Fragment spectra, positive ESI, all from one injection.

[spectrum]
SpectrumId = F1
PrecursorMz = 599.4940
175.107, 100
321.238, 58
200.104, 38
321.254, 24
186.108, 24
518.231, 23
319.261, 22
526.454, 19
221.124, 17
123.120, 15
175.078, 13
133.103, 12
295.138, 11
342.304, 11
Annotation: Not annotated. RT = 481 s

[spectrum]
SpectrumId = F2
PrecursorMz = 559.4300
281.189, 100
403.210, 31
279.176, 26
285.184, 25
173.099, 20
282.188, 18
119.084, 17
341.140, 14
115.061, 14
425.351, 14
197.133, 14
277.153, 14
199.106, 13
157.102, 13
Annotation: Low-mass fragments fit 157.102 C12H13+. RT = 481 s

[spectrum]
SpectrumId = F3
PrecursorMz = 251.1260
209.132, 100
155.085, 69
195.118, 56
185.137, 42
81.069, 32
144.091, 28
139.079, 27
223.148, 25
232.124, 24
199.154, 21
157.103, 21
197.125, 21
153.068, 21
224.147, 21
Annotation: Low-mass fragments fit 81.069 C6H9+. RT = 480 s

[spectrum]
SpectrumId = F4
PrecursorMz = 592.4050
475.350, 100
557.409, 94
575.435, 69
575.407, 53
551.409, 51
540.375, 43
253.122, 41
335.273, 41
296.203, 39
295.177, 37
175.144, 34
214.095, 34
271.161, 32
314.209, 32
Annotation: No confident match or formula. RT = 482 s

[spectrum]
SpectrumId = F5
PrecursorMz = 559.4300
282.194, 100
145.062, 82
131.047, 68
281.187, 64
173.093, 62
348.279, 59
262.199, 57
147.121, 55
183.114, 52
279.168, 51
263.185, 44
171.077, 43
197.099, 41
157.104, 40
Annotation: Low-mass fragments fit 173.093 C7H13N2O3+. RT = 483 s

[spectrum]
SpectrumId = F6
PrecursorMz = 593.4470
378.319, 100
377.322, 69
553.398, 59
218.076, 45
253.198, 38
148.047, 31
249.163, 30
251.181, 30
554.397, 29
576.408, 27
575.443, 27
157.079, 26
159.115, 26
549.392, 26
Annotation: Not annotated. RT = 485 s

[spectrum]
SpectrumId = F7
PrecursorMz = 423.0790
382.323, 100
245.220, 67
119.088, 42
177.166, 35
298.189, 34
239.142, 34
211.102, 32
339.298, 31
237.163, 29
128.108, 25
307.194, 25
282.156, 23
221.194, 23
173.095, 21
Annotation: Low-mass fragments fit 128.108 C7H14NO+. RT = 483 s

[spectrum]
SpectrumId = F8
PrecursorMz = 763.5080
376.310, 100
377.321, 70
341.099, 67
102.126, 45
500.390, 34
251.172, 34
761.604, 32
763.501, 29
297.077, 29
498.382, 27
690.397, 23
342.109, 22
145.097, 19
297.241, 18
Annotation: Low-mass fragments fit 145.097 C6H13N2O2+. RT = 480 s

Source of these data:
Organism: Lecanicillium psalliotae
Acquired on: Xevo TQ MS
Study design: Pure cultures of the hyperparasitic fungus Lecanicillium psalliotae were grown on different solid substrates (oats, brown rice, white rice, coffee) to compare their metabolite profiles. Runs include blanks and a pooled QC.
Run details: medium: coffee; strain: H35
Data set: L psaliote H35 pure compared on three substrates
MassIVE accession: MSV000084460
